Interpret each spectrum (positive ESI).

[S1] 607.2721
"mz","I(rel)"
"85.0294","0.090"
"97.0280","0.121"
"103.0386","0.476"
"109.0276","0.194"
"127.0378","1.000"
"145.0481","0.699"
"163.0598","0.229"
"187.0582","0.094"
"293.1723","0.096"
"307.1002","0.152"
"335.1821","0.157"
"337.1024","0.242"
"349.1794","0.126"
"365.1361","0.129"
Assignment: Likely formula C31H42O12 ([M+H]+, ion C31H43O12+). This scan alone may not settle the call. Estimated probability 0.84. Eluted at 4.3 min.
Peaks: m/z 85.0294 C4H5O2+; m/z 97.0280 C5H5O2+; m/z 103.0386 C4H7O3+; m/z 109.0276 C6H5O2+; m/z 127.0378 C6H7O3+; m/z 145.0481 C6H9O4+; m/z 163.0598 C6H11O5+; m/z 187.0582 C8H11O5+; m/z 293.1723 C17H25O4+; m/z 335.1821 C19H27O5+; m/z 349.1794 C23H25O3+
Candidates for C31H42O12 [M+H]+, with the chance of each: CC(O)(CC(=O)O)CC(=O)OCC1OC(OC(CCCCc2ccc(O)cc2)CCc2ccc(O)cc2)C(O)C(O)C1O (in silico), p=11%; none of these, p=89%

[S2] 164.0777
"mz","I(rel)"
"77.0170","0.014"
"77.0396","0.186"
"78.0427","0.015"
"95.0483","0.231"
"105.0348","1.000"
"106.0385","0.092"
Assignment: Ion formula C10H11O2+; adduct and structure open. What was isolated is the M+1 isotope of that ion. Estimated probability 0.94. Eluted at 4.4 min.

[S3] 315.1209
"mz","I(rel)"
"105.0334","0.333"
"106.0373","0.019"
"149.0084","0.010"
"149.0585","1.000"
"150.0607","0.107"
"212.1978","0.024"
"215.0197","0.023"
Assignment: [M+H]+ of C18H18O5, probably Diethylene glycol dibenzoate, O=C(OCCOCCOC(=O)c1ccccc1)c1ccccc1. This scan alone may not settle the call. Estimated probability 0.78. Eluted at 4.5 min.
Peaks: m/z 105.0334 C7H5O+ benzoyl; m/z 149.0585 C9H9O2+
Candidates for C18H18O5 [M+H]+, with the chance of each: Diethylene glycol dibenzoate, O=C(OCCOCCOC(=O)c1ccccc1)c1ccccc1, p=78%; none of these, p=22%

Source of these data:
Sample origin: Homo sapiens
Mass spectrometer: maXis
Preparation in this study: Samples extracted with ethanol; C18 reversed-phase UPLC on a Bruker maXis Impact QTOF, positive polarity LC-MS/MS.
Clinical group: healthy late preterm infant
Material: skin swab
Method: C18 RP-UPLC maXis Impact positive mode
